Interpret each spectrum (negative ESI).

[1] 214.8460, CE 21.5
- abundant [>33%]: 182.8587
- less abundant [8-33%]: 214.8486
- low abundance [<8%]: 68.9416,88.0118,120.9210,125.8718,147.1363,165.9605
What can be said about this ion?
Reads as inorganic or metal-containing ion. A better scan would help confirm this. (p = 0.78) The spectrum may be mixed. Eluted at 2028 s.

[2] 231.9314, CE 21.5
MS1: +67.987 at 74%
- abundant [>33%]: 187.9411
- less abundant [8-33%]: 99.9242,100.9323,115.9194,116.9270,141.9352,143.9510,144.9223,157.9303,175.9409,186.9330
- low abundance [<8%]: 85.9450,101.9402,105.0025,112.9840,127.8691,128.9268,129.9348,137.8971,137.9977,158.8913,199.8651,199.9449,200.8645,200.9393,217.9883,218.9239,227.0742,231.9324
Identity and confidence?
Reads as inorganic or metal-containing ion. (p = 0.80). Eluted at 2029 s.

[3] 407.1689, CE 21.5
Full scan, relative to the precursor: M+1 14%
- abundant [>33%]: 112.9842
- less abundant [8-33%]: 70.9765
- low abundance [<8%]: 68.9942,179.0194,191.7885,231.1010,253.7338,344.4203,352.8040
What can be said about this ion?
The ion is C19H26F3O6-. This ion alone may not settle the call. Eluted at 2029 s.

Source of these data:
Source: Solanum lycopersicum
Instrument: Thermo Q Exactive Plus Orbitrap
Extract: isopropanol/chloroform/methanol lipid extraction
Method: C30 reversed phase, negative mode
Treatment: control (no waterlogging)
Material: roots
Strain: Moneymaker
Title: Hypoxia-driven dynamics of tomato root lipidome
